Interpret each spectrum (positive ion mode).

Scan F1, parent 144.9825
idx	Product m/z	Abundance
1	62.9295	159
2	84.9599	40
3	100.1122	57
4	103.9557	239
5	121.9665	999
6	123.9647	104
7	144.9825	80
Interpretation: Reads as inorganic or metal-containing ion. (p = 0.80). Retention 291 s.

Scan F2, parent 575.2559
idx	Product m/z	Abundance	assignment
1	79.0545	103	C6H7+
2	91.0544	121	C7H7+
3	109.0450	207	C7H6F+
4	250.1030	559	C17H13FN+
5	251.1065	112
6	266.0977	98
7	276.1189	164	C19H15FN+
8	292.0771	227
9	292.1498	200	C20H19FN+
10	294.1292	316
11	296.1453	122	C19H19FNO+
12	308.1449	999
13	309.1477	187
14	438.2076	320
15	439.2115	135
16	440.2234	580
17	441.2280	191
18	466.2031	110
Interpretation: C33H36FN2O6+; most likely C33H35FN2O6 as [M+H]+. No structure assigned. Class: Pyrroles. (p = 0.97). Retention 289 s.
Ranked candidates for C33H35FN2O6 [M+H]+: ortho-Hydroxyatorvastatin, CC(C)c1c(C(=O)Nc2ccccc2O)c(-c2ccccc2)c(-c2ccc(F)cc2)n1CCC(O)CC(O)CC(=O)O (0.27); para-Hydroxyatorvastatin, CC(C)c1c(C(=O)Nc2ccc(O)cc2)c(-c2ccccc2)c(-c2ccc(F)cc2)n1CCC(O)CC(O)CC(=O)O (0.17); none of these (0.56)

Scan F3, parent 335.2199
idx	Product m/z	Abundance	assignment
1	89.0598	43
2	90.9767	31
3	97.0650	33	C6H9O+
4	97.1015	28	C7H13+
5	101.0598	32	C5H9O2+
6	105.0338	29	C7H5O+
7	107.0857	35	C8H11+
8	107.8756	27
9	109.0647	27	C7H9O+
10	109.1014	32	C8H13+
11	121.9390	28
12	125.0963	58	C8H13O+
13	163.0756	38	C10H11O2+
14	189.1124	101	C9H17O4+
15	198.1315	29
16	220.0433	28
17	234.1045	32
18	335.2196	999	precursor
Interpretation: Best ion formula, uncertain: C18H32NaO4+. This scan alone may not settle the call. (p = 0.70). Retention 278 s.

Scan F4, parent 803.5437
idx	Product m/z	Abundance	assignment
1	71.0780	61
2	89.0599	105
3	91.8905	140
4	133.0862	124
5	136.8311	73
6	138.8827	72
7	149.0598	381	C9H9O2+
8	161.0246	66	C9H5O3+
9	180.1021	130
10	222.8166	75
11	246.7330	73
12	303.1702	502
13	303.3421	69
14	304.1740	86
15	413.2667	999	C24H38NaO4+
16	414.2698	263
17	510.2691	88
18	700.0035	78
Interpretation: Best ion formula, uncertain: C48H76NaO8+. (p = 0.81). Retention 271 s.

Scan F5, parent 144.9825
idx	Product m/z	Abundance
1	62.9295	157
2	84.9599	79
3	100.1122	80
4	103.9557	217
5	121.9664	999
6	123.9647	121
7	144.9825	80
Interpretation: Reads as inorganic or metal-containing ion. (p = 0.80). Retention 267 s.

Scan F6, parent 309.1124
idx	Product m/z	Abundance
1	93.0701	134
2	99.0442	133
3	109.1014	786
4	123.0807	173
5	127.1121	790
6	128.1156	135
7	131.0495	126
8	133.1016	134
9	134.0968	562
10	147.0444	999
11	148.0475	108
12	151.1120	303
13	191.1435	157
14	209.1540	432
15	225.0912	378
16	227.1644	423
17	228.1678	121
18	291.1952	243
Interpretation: [M+H]+ of C19H16O4; a weak lead is Bisdemethoxycurcumin, O=C(C=Cc1ccc(O)cc1)CC(=O)C=Cc1ccc(O)cc1 or something close to it. Retention 276 s.

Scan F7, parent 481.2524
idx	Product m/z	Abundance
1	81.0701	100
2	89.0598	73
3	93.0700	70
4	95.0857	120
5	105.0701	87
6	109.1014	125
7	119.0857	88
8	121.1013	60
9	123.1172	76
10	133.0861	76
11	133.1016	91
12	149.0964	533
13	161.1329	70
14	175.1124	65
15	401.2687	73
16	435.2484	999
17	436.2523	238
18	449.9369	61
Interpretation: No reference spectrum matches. Formula candidates: C28H37N2O3S+ 0.87. If right, neutral C28H36N2O3S, [M+H]+. If C28H37N2O3S+: assigned ions: 435.2484 C27H35N2OS+, 175.1124 C12H15O+, 161.1329 C12H17+, 149.0964 C10H13O+, 133.1016 C10H13+, 123.1172 C9H15+, 121.1013 C9H13+, 119.0857 C9H11+, 109.1014 C8H13+, 105.0701 C8H9+, 95.0857 C7H11+, 93.0700 C7H9+, 81.0701 C6H9+. Mass differences fit CH2O2 to 435.2484. Retention 284 s.

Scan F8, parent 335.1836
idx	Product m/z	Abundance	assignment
1	68.0684	32
2	80.0497	49
3	81.0702	48	C6H9+
4	83.0856	34	C6H11+
5	89.0598	50
6	90.9768	59
7	95.0857	79	C7H11+
8	97.0649	38	C6H9O+
9	123.0808	43	C8H11O+
10	133.0861	37
11	201.1126	34	C10H17O4+
12	203.1283	32	C10H19O4+
13	211.0943	80	C9H16NaO4+
14	308.8775	35
15	313.8033	39
16	335.1833	999	precursor
Interpretation: Tentatively Arteether, CCOC1OC2OC3(C)CCC4C(C)CCC(C1C)C24OO3 (C17H28O5, [M+Na]+). This scan alone may not settle the call. (p = 0.54). Retention 264 s.
Ranked candidates for C17H28O5 [M+Na]+: Arteether, CCOC1OC2OC3(C)CCC4C(C)CCC(C1C)C24OO3 (0.54); none of these (0.46)

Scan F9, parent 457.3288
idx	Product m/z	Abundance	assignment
1	69.0703	68	C5H9+
2	71.0859	42	C5H11+
3	81.0701	66	C6H9+
4	89.0597	157
5	91.8922	49
6	97.1014	49	C7H13+
7	99.0805	41	C6H11O+
8	109.1013	56	C8H13+
9	121.1013	53	C9H13+
10	133.0862	86
11	135.1171	51	C10H15+
12	147.1174	37	C11H15+
13	149.0960	58	C10H13O+
14	165.0914	310	C10H13O2+
15	189.1276	45	C13H17O+
16	315.0036	36
17	415.2724	49
18	457.3293	999	precursor
Interpretation: Best ion formula, uncertain: C27H46NaO4+. This scan alone may not settle the call. (p = 0.70). Retention 284 s.
Ranked candidates for C27H46O4 [M+Na]+: Cc1c(C)c2c(c(C)c1O)CCC(C)(CCCC(C)CCCC(C)(O)CCC(C)O)O2 (in silico) (0.09); Cc1cc(O)cc2c1OC(C)(CCCC(C)CCCC(C)CCCC(CO)CO)CC2 (0.04); none of these (0.87)

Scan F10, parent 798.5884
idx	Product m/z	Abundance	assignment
1	145.1015	104	C11H13+
2	149.1327	40	C11H17+
3	215.1794	33
4	309.2580	432	C23H33+
5	310.2612	95
6	319.2426	40
7	337.2528	126	C24H33O+
8	338.2568	33
9	355.2634	390	C24H35O2+
10	356.2671	92
11	373.2740	684	C24H37O3+
12	374.2771	198
13	391.2845	999	C24H39O4+
14	392.2878	229
Interpretation: Tentatively 12-Ketolithocholic acid, CC(CCC(=O)O)C1CCC2C3CCC4CC(O)CCC4(C)C3CC(=O)C12C (C24H38O4, [2M+NH4]+). Class: Steroids and steroid derivatives. Another ion of the same compound would help confirm this. (p = 0.51). Retention 282 s.

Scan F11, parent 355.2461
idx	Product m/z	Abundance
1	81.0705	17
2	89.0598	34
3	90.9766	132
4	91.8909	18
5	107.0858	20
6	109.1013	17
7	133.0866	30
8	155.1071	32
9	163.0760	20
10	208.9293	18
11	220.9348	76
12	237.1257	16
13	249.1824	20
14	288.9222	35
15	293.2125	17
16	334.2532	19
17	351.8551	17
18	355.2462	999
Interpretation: Best ion formula, uncertain: C18H36NaO5+. Another ion of the same compound would help confirm this. Retention 267 s.

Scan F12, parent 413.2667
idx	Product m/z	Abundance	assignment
1	81.0702	51	C6H9+
2	85.0651	59	C5H9O+
3	89.0599	72
4	90.9769	72
5	93.0700	57	C7H9+
6	95.0859	81	C7H11+
7	99.0446	64	C5H7O2+
8	119.0860	63	C9H11+
9	121.1016	53	C9H13+
10	123.0809	51	C8H11O+
11	133.1013	57	C10H13+
12	165.0913	54	C10H13O2+
13	193.8833	51
14	209.1183	82	C12H17O3+
15	233.1542	56	C15H21O2+
16	374.9561	52
17	379.2479	71
18	413.2664	999	precursor
Interpretation: Best ion formula, uncertain: C24H38NaO4+. (p = 0.87). Retention 266 s.

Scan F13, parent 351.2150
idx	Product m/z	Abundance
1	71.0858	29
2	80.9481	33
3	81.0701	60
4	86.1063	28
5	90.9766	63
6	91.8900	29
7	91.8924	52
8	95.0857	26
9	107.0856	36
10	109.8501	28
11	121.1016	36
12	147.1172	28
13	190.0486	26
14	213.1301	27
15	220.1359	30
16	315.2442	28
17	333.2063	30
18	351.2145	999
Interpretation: Ion formula C18H32NaO5+; adduct and structure open. Another ion of the same compound would help confirm this. Retention 272 s.

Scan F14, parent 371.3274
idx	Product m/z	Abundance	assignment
1	90.9768	52
2	95.0856	52	C7H11+
3	105.0703	43	C8H9+
4	145.1015	185	C11H13+
5	147.1171	318	C11H15+
6	149.1331	43	C11H17+
7	159.1171	51	C12H15+
8	161.1324	45	C12H17+
9	199.1487	47	C15H19+
10	213.1645	39
11	268.2637	999	C17H34NO+
12	269.2671	174
13	307.2426	45
14	309.2580	116
15	325.2530	260
16	326.2563	74
17	353.2487	45
18	355.2640	43
Interpretation: Best ion formula, uncertain: C21H43N2O3+. (p = 0.75). Retention 286 s.

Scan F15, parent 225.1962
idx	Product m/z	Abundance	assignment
1	58.0656	64	C3H8N+
2	73.0400	60	C2H5N2O+
3	83.0856	76	C6H11+
4	90.9767	211
5	91.0542	116	C7H7+
6	91.8916	55
7	93.0699	136	C7H9+
8	95.0855	73	C7H11+
9	109.1014	148	C8H13+
10	121.0649	70	C8H9O+
11	123.1170	60	C9H15+
12	126.1280	155	C8H16N+
13	141.1025	111	C7H13N2O+
14	161.9697	57
15	165.0550	88
16	165.1640	77	C12H21+
17	182.1907	424	C12H24N+
18	225.1963	999	precursor
Interpretation: Best ion formula, uncertain: C13H25N2O+. This spectrum alone may not be enough to confirm it. (p = 0.78). Retention 270 s.

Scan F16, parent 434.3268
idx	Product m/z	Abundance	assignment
1	73.0287	215	C3H5O2+
2	80.0546	75
3	87.0442	181	C4H7O2+
4	89.0598	999
5	91.8913	158
6	95.0857	88	C7H11+
7	102.0677	131
8	107.0857	78	C8H11+
9	119.0857	127	C9H11+
10	124.0810	92
11	133.0863	539
12	135.1170	85	C10H15+
13	177.1124	225
14	314.8342	72
15	325.2524	168	C23H33O+
16	371.2577	150	C24H35O3+
17	389.2697	86	C24H37O4+
18	434.3265	211	precursor
Interpretation: Best ion formula, uncertain: C26H44NO4+. (p = 0.60). Retention 287 s.

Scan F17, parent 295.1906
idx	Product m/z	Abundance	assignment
1	69.0702	72	C5H9+
2	81.0702	122	C6H9+
3	90.9767	197
4	95.0857	87	C7H11+
5	97.0649	71	C6H9O+
6	107.0856	64	C8H11+
7	109.1014	99	C8H13+
8	121.1014	80	C9H13+
9	123.0807	94	C8H11O+
10	125.0965	62	C8H13O+
11	127.1120	68	C8H15O+
12	135.1171	63	C10H15+
13	137.0600	77	C8H9O2+
14	171.1382	999	C10H19O2+
15	172.1416	213
16	209.1173	130	C12H17O3+
17	277.1803	74	C17H25O3+
18	277.2167	83
Interpretation: C17H27O4+; most likely C17H26O4 as [M+H]+. No structure assigned. (p = 0.77). Retention 264 s.

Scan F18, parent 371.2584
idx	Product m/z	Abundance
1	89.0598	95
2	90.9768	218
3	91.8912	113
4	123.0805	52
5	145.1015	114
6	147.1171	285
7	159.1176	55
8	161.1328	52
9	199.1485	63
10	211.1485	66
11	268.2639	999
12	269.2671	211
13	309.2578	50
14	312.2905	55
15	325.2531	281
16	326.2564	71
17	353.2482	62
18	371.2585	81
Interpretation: Ion formula C24H35O3+; adduct and structure open. This scan alone may not settle the call. Some main peaks are unassigned, so the spectrum may be mixed. Retention 288 s.

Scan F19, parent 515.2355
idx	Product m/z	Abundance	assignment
1	55.0548	33
2	101.0599	39
3	108.0445	112	C6H6NO+
4	238.1028	147	C16H13FN+
5	320.1448	191
6	321.1476	38
7	338.1552	427
8	339.1586	97
9	346.1235	36
10	380.2023	999
11	381.2059	230
12	406.1816	135
Interpretation: C31H32FN2O4+; most likely C31H31FN2O4 as [M+H]+. No structure assigned. (p = 0.85). Retention 285 s.
Ranked candidates for C31H31FN2O4 [M+H]+: CC(C)c1c(C(=O)Nc2ccc(O)cc2)c(-c2ccccc2)c(-c2ccc(F)cc2)n1CCCCC(=O)O (in silico) (0.16); none of these (0.84)

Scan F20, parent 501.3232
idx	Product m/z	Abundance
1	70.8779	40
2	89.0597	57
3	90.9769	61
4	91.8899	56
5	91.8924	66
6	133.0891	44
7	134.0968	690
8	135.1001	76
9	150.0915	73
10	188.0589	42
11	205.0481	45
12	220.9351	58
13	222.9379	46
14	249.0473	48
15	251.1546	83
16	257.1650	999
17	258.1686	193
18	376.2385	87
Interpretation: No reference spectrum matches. Formula: undetermined. By mass alone: 150.0915 C9H12NO+, 134.0968 C9H12N+, 89.0597 C4H9O2+. Retention 294 s.

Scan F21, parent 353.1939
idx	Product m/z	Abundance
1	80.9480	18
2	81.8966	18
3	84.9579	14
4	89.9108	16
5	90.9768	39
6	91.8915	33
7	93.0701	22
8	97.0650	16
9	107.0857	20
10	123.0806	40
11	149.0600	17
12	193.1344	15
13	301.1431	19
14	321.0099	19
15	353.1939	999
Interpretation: Best ion formula, uncertain: C17H30NaO6+. Retention 264 s.

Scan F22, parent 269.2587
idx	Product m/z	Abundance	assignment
1	55.0547	68	C4H7+
2	57.0703	97	C4H9+
3	60.0449	30	C2H6NO+
4	61.0401	165
5	69.0702	162	C5H9+
6	71.0857	76	C5H11+
7	73.0399	759	C2H5N2O+
8	81.0701	48	C6H9+
9	83.0857	249	C6H11+
10	85.1013	41	C6H13+
11	95.0855	92	C7H11+
12	97.1014	167	C7H13+
13	109.1013	38	C8H13+
14	111.0801	31	C7H11O+
15	111.1170	76	C8H15+
16	135.0030	30
17	226.2530	124	C15H32N+
18	269.2586	999	precursor
Interpretation: C16H33N2O+; most likely C16H32N2O as [M+H]+. No structure assigned. (p = 0.80). Retention 289 s.

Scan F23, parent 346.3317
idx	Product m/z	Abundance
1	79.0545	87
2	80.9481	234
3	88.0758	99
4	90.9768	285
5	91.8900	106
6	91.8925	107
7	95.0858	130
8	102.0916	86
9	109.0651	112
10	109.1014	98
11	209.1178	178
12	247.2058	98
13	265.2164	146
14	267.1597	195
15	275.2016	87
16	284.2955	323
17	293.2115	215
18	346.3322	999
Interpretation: Best ion formula, uncertain: C20H44NO3+. Retention 291 s.

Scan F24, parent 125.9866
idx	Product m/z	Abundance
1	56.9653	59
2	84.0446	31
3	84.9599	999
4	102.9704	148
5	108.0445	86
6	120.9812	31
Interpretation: Probably not a sample metabolite as such: calcium adduct ion, CaC3H4NO2+. (p = 0.65). Retention 296 s.

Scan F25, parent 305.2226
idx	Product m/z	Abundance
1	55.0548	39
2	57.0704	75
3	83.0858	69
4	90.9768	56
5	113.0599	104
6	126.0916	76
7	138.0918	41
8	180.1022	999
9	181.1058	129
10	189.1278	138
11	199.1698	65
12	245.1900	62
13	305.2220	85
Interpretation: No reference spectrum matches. Formula candidates: C18H29N2O2+ 0.43. By mass alone: 126.0916 C7H12NO+, 113.0599 C6H9O2+, 83.0858 C6H11+, 57.0704 C4H9+. Retention 269 s.

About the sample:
Organism or sample type: Homo sapiens
Acquired on: Q Exactive
Study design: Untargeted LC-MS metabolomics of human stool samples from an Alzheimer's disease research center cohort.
Material: stool
Project: U19 Stanford ADRC Samples
Repository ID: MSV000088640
